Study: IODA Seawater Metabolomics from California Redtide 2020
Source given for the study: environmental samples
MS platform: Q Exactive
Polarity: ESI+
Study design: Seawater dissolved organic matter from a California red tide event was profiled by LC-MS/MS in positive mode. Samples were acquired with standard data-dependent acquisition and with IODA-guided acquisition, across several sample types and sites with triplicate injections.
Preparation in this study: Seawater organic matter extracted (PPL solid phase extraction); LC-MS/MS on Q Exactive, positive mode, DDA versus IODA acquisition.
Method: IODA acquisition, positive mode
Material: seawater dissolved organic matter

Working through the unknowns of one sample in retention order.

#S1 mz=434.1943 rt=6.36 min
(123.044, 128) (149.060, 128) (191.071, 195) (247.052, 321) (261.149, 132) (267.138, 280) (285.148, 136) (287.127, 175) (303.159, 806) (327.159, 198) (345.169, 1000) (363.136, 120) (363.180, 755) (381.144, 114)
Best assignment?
Small ions: 123.044 C7H7O2+.

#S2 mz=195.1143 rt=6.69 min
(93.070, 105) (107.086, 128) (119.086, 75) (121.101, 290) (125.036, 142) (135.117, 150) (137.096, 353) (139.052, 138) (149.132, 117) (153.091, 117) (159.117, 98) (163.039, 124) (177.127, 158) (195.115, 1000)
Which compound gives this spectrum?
The ion is C8H20O3P+.

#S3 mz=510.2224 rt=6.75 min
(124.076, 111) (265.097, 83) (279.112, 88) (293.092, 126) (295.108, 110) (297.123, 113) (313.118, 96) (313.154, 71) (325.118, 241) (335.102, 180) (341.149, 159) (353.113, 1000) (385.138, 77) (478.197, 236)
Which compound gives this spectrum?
Candidate ion formulas, none certain: C23H38NNaO8P+, score 0.52. The first would be C23H38NO8P as [M+Na]+. Assuming C23H38NNaO8P+: peaks explained: 478.197 C22H34NNaO7P+, 385.138 C16H27NaO7P+, 353.113 C15H23NaO6P+, 341.149 C15H27NaO5P+, 335.102 C15H21NaO5P+, 325.118 C14H23NaO5P+, 313.154 C14H27NaO4P+, 313.118 C13H23NaO5P+, 297.123 C13H23NaO4P+, 295.108 C13H21NaO4P+, 293.092 C13H19NaO4P+, 279.112 C13H21NaO3P+, 265.097 C12H19NaO3P+, 124.076 C7H10NO+. Precursor loses CH4O to 478.197.

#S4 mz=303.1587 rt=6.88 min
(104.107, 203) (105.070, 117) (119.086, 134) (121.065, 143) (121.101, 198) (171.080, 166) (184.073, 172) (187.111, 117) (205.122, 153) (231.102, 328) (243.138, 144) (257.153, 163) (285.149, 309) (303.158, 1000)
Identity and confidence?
Precursor loses H2O to 285.149, CH2O2 to 257.153, C2H4O2 to 243.138. Small ions: 121.101 C9H13+, 121.065 C8H9O+, 119.086 C9H11+, 105.070 C8H9+, 104.107 C5H14NO+. Often a marker: 104.107 (choline); isomers are possible.

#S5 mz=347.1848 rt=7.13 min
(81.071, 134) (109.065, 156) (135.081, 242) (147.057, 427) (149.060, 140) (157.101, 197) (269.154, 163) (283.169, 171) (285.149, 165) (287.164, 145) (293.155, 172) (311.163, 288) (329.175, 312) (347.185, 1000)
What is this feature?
The ion is C20H27O5+. Estimated probability 1.00.
Peaks:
- 347.185 C20H27O5+ precursor
- 329.175 C20H25O4+
- 311.163 C20H23O3+
- 293.155 C20H21O2+
- 287.164 C18H23O3+
- 285.149 C18H21O3+
- 283.169 C19H23O2+
- 269.154 C18H21O2+
- 157.101 C12H13+
- 135.081 C9H11O+
- 109.065 C7H9O+
- 81.071 C6H9+

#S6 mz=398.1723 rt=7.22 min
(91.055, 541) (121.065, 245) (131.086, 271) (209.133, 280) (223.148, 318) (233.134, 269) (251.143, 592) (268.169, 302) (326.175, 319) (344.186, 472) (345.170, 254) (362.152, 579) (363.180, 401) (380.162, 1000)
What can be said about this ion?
Likely formula C20H28ClNO5 ([M+H]+, ion C20H29ClNO5+). Estimated probability 0.70.
Peaks:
- 380.162 C20H27ClNO4+
- 362.152 C20H25ClNO3+
- 345.170 C17H28ClNO4+•
- 344.186 C20H26NO4+
- 326.175 C20H24NO3+
- 268.169 C18H22NO+
- 251.143 C18H19O+
- 233.134 C18H17+
- 223.148 C17H19+
- 209.133 C16H17+
- 131.086 C10H11+
- 121.065 C8H9O+
- 91.055 C7H7+

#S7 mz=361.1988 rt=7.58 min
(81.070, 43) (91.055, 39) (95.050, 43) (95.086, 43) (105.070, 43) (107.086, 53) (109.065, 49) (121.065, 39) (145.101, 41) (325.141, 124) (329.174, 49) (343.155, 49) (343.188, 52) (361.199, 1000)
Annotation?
Precursor loses H2O to 343.188, CH4O to 329.174. Small ions: 145.101 C11H13+, 121.065 C8H9O+, 109.065 C7H9O+, 107.086 C8H11+, 105.070 C8H9+, 95.086 C7H11+, 95.050 C6H7O+, 91.055 C7H7+, 81.070 C6H9+. Often a marker: 91.055 (benzyl or tropylium); isomers are possible.

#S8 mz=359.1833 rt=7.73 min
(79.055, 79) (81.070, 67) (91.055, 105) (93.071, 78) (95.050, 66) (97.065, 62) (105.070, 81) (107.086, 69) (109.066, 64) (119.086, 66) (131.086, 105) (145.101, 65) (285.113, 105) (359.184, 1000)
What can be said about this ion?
Best ion formula, uncertain: C19H28NaO5+. Another ion of the same compound would help confirm this. Estimated probability 0.88.
Peaks:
- 359.184 C19H28NaO5+ precursor
- 145.101 C11H13+
- 131.086 C10H11+
- 119.086 C9H11+
- 109.066 C7H9O+
- 107.086 C8H11+
- 105.070 C8H9+
- 97.065 C6H9O+
- 95.050 C6H7O+
- 93.071 C7H9+
- 91.055 C7H7+
- 81.070 C6H9+
- 79.055 C6H7+

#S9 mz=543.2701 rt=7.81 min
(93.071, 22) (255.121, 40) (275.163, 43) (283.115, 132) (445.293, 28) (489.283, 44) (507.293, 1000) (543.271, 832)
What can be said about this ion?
Best ion formula, uncertain: C26H45ClNaO8+. Estimated probability 0.68.
Peaks:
- 543.271 C26H45ClNaO8+ precursor
- 507.293 C26H44NaO8+
- 283.115 C12H20NaO6+
- 275.163 C15H24NaO3+

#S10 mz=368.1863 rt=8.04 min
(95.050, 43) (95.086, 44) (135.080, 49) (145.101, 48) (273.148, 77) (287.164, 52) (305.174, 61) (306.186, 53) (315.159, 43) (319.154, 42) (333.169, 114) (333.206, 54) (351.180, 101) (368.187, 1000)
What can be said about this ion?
Best ion formula, uncertain: C17H31NNaO4S+. Another ion of the same compound would help confirm this. Estimated probability 0.84.
Peaks:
- 368.187 C17H31NNaO4S+ precursor
- 306.186 C16H29NNaOS+
- 145.101 C11H13+
- 135.080 C9H11O+
- 95.086 C7H11+
- 95.050 C6H7O+

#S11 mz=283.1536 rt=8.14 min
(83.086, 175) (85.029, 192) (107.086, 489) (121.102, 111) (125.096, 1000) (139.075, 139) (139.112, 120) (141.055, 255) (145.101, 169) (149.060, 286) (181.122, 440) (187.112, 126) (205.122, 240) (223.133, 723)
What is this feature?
Likely formula C15H22O5 ([M+H]+, ion C15H23O5+). Estimated probability 0.89.
Peaks:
- 223.133 C13H19O3+
- 205.122 C13H17O2+
- 187.112 C13H15O+
- 181.122 C11H17O2+
- 149.060 C9H9O2+
- 145.101 C11H13+
- 141.055 C7H9O3+
- 139.112 C9H15O+
- 139.075 C8H11O2+
- 125.096 C8H13O+
- 121.102 C9H13+
- 107.086 C8H11+
- 85.029 C4H5O2+
- 83.086 C6H11+

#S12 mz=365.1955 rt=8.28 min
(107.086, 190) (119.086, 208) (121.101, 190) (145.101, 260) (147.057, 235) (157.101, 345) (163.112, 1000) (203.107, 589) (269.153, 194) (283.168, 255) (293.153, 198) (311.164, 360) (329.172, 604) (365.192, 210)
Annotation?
Likely formula C20H28O6 ([M+H]+, ion C20H29O6+). Estimated probability 0.71.
Peaks:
- 365.192 C20H29O6+ precursor
- 311.164 C20H23O3+
- 283.168 C19H23O2+
- 269.153 C18H21O2+
- 203.107 C13H15O2+
- 163.112 C11H15O+
- 157.101 C12H13+
- 145.101 C11H13+
- 121.101 C9H13+
- 119.086 C9H11+
- 107.086 C8H11+

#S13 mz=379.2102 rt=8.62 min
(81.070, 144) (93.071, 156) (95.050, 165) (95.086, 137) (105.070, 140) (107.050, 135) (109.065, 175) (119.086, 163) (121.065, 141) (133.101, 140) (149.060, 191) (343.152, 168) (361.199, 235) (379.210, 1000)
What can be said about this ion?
Likely formula C21H30O6 ([M+H]+, ion C21H31O6+). Estimated probability 0.78.
Peaks:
- 379.210 C21H31O6+ precursor
- 149.060 C9H9O2+
- 133.101 C10H13+
- 121.065 C8H9O+
- 119.086 C9H11+
- 109.065 C7H9O+
- 107.050 C7H7O+
- 105.070 C8H9+
- 95.086 C7H11+
- 95.050 C6H7O+
- 93.071 C7H9+
- 81.070 C6H9+

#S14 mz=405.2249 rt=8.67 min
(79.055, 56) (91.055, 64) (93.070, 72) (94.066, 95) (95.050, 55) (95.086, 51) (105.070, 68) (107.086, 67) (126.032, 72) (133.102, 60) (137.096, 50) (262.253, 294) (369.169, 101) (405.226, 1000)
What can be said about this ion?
Best ion formula, uncertain: C21H34NaO6+. Another ion of the same compound would help confirm this. Estimated probability 0.59.
Peaks:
- 405.226 C21H34NaO6+ precursor
- 137.096 C9H13O+
- 133.102 C10H13+
- 126.032 C6H6O3+•
- 107.086 C8H11+
- 105.070 C8H9+
- 95.086 C7H11+
- 95.050 C6H7O+
- 93.070 C7H9+
- 91.055 C7H7+
- 79.055 C6H7+

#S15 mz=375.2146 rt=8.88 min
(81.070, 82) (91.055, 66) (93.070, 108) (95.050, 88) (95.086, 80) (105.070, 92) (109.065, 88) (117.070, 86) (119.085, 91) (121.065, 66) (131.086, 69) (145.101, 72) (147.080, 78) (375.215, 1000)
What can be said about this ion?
Likely formula C20H32O5 ([M+Na]+, ion C20H32NaO5+). Another ion of the same compound would help confirm this. Estimated probability 0.88.
Peaks:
- 375.215 C20H32NaO5+ precursor
- 147.080 C10H11O+
- 145.101 C11H13+
- 131.086 C10H11+
- 121.065 C8H9O+
- 119.085 C9H11+
- 117.070 C9H9+
- 109.065 C7H9O+
- 105.070 C8H9+
- 95.086 C7H11+
- 95.050 C6H7O+
- 93.070 C7H9+
- 91.055 C7H7+
- 81.070 C6H9+

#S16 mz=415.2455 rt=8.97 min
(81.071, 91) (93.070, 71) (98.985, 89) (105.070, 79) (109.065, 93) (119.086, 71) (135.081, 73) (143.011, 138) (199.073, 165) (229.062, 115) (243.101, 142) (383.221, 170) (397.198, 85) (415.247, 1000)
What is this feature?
Likely formula C23H36O5 ([M+Na]+, ion C23H36NaO5+). Estimated probability 0.76.
Peaks:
- 415.247 C23H36NaO5+ precursor
- 383.221 C22H32NaO4+
- 199.073 C11H12NaO2+
- 143.011 C7H4NaO2+
- 135.081 C9H11O+
- 119.086 C9H11+
- 109.065 C7H9O+
- 105.070 C8H9+
- 93.070 C7H9+
- 81.071 C6H9+

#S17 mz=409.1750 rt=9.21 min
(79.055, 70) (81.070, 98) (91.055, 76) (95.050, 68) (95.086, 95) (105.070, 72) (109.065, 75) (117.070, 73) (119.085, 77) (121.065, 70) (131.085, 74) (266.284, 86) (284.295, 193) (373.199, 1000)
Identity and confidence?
Best ion formula, uncertain: C20H31ClNaO5+. Estimated probability 0.65.
Peaks:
- 373.199 C20H30NaO5+
- 131.085 C10H11+
- 121.065 C8H9O+
- 119.085 C9H11+
- 117.070 C9H9+
- 109.065 C7H9O+
- 105.070 C8H9+
- 95.086 C7H11+
- 95.050 C6H7O+
- 91.055 C7H7+
- 81.070 C6H9+
- 79.055 C6H7+

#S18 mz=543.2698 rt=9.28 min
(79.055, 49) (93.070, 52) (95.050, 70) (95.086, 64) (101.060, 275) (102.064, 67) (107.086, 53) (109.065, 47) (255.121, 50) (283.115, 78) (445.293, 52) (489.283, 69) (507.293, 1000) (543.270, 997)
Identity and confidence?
Precursor loses HCl to 507.293. Small ions: 107.086 C8H11+, 101.060 C5H9O2+, 95.086 C7H11+, 95.050 C6H7O+, 93.070 C7H9+.

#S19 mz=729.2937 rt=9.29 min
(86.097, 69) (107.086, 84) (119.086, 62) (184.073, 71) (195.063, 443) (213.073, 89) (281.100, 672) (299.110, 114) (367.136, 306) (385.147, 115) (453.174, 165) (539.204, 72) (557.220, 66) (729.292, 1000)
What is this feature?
Small ions: 119.086 C9H11+, 107.086 C8H11+.

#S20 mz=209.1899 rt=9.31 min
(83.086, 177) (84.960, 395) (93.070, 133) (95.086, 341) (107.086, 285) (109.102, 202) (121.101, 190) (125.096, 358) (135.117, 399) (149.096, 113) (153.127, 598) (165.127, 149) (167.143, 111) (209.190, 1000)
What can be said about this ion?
The ion is C14H25O+. Estimated probability 1.00.
Peaks:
- 209.190 C14H25O+ precursor
- 167.143 C11H19O+
- 165.127 C11H17O+
- 153.127 C10H17O+
- 135.117 C10H15+
- 125.096 C8H13O+
- 121.101 C9H13+
- 109.102 C8H13+
- 107.086 C8H11+
- 95.086 C7H11+
- 93.070 C7H9+
- 83.086 C6H11+
Structure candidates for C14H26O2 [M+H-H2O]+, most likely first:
- 2,4,7,9-Tetramethyl-5-decyne-4,7-diol, CC(C)CC(C)(O)C#CC(C)(O)CC(C)C, p=0.30
- not listed, p=0.70

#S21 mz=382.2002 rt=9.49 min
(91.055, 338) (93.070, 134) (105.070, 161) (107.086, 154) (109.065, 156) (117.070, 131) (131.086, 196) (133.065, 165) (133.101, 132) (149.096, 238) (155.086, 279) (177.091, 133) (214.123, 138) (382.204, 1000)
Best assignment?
Candidate ion formulas, none certain: C23H28NO4+, score 0.49. Small ions: 155.086 C12H11+, 149.096 C10H13O+, 133.101 C10H13+, 131.086 C10H11+, 117.070 C9H9+, 109.065 C7H9O+, 107.086 C8H11+, 105.070 C8H9+, 93.070 C7H9+, 91.055 C7H7+. Often a marker: 91.055 (benzyl or tropylium); isomers are possible.

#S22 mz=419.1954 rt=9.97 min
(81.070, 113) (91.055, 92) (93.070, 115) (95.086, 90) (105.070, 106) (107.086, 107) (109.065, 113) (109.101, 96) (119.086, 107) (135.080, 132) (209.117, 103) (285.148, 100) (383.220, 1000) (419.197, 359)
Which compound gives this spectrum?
Likely formula C22H33ClO4 ([M+Na]+, ion C22H33ClNaO4+). Estimated probability 0.81.
Peaks:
- 419.197 C22H33ClNaO4+ precursor
- 383.220 C22H32NaO4+
- 209.117 C12H17O3+
- 135.080 C9H11O+
- 119.086 C9H11+
- 109.101 C8H13+
- 109.065 C7H9O+
- 107.086 C8H11+
- 105.070 C8H9+
- 95.086 C7H11+
- 93.070 C7H9+
- 91.055 C7H7+
- 81.070 C6H9+

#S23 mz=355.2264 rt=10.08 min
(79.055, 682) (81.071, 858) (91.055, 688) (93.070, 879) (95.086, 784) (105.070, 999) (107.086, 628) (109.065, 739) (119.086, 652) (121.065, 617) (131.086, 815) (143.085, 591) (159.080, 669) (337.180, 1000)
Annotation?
The ion is C23H31O3+. Estimated probability 1.00.
Peaks:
- 159.080 C11H11O+
- 143.085 C11H11+
- 131.086 C10H11+
- 121.065 C8H9O+
- 119.086 C9H11+
- 109.065 C7H9O+
- 107.086 C8H11+
- 105.070 C8H9+
- 95.086 C7H11+
- 93.070 C7H9+
- 91.055 C7H7+
- 81.071 C6H9+
- 79.055 C6H7+

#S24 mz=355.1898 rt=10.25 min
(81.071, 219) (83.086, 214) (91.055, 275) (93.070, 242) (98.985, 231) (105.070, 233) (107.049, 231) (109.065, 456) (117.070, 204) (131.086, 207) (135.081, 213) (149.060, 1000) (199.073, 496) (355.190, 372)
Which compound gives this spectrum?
Best ion formula, uncertain: C22H27O4+. Estimated probability 0.59.
Peaks:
- 355.190 C22H27O4+ precursor
- 149.060 C9H9O2+
- 135.081 C9H11O+
- 131.086 C10H11+
- 117.070 C9H9+
- 109.065 C7H9O+
- 107.049 C7H7O+
- 105.070 C8H9+
- 93.070 C7H9+
- 91.055 C7H7+
- 83.086 C6H11+
- 81.071 C6H9+

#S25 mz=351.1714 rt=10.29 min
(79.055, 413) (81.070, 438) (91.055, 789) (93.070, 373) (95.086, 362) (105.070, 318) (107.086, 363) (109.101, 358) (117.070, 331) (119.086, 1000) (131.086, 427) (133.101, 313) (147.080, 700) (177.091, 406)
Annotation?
Candidate ion formulas, none certain: C19H28O4P+, score 0.46; C21H23N2O3+, score 0.22. Small ions: 133.101 C10H13+, 131.086 C10H11+, 119.086 C9H11+, 117.070 C9H9+, 109.101 C8H13+, 107.086 C8H11+, 105.070 C8H9+, 95.086 C7H11+, 93.070 C7H9+, 91.055 C7H7+, 81.070 C6H9+, 79.055 C6H7+. Often a marker: 91.055 (benzyl or tropylium); isomers are possible.

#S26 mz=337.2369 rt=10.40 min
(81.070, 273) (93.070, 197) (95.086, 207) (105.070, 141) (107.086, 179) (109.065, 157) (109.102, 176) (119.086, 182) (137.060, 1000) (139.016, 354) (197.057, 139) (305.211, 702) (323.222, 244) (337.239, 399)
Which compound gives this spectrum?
Likely formula C20H32O4 ([M+H]+, ion C20H33O4+). Estimated probability 0.86.
Peaks:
- 337.239 C20H33O4+ precursor
- 323.222 C19H31O4+
- 305.211 C19H29O3+
- 137.060 C8H9O2+
- 119.086 C9H11+
- 109.102 C8H13+
- 109.065 C7H9O+
- 107.086 C8H11+
- 105.070 C8H9+
- 95.086 C7H11+
- 93.070 C7H9+
- 81.070 C6H9+

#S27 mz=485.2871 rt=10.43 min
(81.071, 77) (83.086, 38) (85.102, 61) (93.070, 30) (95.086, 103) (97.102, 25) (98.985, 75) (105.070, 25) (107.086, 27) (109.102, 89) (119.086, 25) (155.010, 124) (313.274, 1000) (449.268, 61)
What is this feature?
A weak lead: LPG 16:0, C22H45O9P, [M+H]+. Estimated probability 0.69.
Peaks:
- 449.268 C22H42O7P+
- 313.274 C19H37O3+
- 155.010 C3H8O5P+
- 109.102 C8H13+
- 98.985 H4O4P+
- 95.086 C7H11+
- 85.102 C6H13+
- 81.071 C6H9+

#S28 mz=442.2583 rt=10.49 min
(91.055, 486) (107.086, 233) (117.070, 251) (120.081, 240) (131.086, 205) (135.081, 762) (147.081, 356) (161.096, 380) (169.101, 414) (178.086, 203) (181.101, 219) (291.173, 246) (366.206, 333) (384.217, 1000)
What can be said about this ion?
Best ion formula, uncertain: C26H36NO5+. Estimated probability 0.82.
Peaks:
- 384.217 C23H30NO4+
- 366.206 C23H28NO3+
- 291.173 C21H23O+
- 181.101 C14H13+
- 178.086 C10H12NO2+
- 169.101 C13H13+
- 161.096 C11H13O+
- 147.081 C10H11O+
- 135.081 C9H11O+
- 131.086 C10H11+
- 120.081 C8H10N+
- 117.070 C9H9+
- 107.086 C8H11+
- 91.055 C7H7+

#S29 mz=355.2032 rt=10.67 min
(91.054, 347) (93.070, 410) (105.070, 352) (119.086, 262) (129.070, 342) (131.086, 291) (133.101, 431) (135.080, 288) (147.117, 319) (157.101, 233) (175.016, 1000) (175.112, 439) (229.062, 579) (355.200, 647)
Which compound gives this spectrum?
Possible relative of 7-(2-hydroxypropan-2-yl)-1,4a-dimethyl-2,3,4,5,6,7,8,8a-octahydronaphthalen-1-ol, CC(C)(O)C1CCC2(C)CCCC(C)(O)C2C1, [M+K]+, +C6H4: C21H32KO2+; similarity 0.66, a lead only. Candidate ion formulas, none certain: C19H32O4P+, score 0.28. Small ions: 157.101 C12H13+, 147.117 C11H15+, 135.080 C9H11O+, 133.101 C10H13+, 131.086 C10H11+, 129.070 C10H9+, 119.086 C9H11+, 105.070 C8H9+, 93.070 C7H9+, 91.054 C7H7+. Often a marker: 91.054 (benzyl or tropylium); isomers are possible.
